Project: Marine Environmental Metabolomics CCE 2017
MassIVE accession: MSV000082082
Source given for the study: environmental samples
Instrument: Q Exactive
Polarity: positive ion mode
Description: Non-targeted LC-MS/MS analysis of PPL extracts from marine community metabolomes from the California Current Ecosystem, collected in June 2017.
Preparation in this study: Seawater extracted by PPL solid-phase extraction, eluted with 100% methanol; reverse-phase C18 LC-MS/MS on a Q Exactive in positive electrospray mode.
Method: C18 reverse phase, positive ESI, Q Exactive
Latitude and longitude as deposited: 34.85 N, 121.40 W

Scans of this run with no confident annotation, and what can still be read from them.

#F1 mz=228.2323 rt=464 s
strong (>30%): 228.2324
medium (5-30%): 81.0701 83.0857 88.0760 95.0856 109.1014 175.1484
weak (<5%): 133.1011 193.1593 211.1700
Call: Fragments with one fitting formula: 88.0760 C4H10NO+, 83.0857 C6H11+.

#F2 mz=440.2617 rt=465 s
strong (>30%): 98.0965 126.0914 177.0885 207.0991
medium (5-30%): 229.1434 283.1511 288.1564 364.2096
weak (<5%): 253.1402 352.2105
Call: Fragments with one fitting formula: 126.0914 C7H12NO+, 98.0965 C6H12N+.

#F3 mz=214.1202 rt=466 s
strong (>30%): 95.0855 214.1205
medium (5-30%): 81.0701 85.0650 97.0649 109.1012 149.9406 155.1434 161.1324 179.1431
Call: Fragments with one fitting formula: 161.1324 C12H17+, 109.1012 C8H13+, 97.0649 C6H9O+, 95.0855 C7H11+, 85.0650 C5H9O+, 81.0701 C6H9+.

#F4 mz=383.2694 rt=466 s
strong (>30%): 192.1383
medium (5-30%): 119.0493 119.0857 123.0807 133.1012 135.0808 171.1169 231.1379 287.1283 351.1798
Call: The ion at 192.1383 would be the monomer if this is a proton-bound dimer. Fragments with one fitting formula: 171.1169 C13H15+, 135.0808 C9H11O+, 133.1012 C10H13+, 123.0807 C8H11O+, 119.0857 C9H11+.

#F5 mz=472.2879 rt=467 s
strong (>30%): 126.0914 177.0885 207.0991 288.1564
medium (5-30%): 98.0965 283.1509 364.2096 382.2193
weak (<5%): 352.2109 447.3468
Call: Fragments with one fitting formula: 126.0914 C7H12NO+, 98.0965 C6H12N+.

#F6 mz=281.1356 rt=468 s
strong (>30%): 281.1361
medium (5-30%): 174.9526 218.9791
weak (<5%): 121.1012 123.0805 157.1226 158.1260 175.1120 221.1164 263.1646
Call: Fragments with one fitting formula: 157.1226 C9H17O2+, 123.0805 C8H11O+, 121.1012 C9H13+.

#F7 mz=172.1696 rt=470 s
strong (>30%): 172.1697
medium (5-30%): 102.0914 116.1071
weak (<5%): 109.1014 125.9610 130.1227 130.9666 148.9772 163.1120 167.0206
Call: Fragments with one fitting formula: 130.1227 C7H16NO+, 116.1071 C6H14NO+, 102.0914 C5H12NO+.

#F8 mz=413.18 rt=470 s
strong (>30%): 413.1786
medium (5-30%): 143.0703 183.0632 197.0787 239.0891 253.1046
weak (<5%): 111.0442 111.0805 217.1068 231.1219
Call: Fragments with one fitting formula: 143.0703 C7H11O3+, 111.0805 C7H11O+, 111.0442 C6H7O2+.
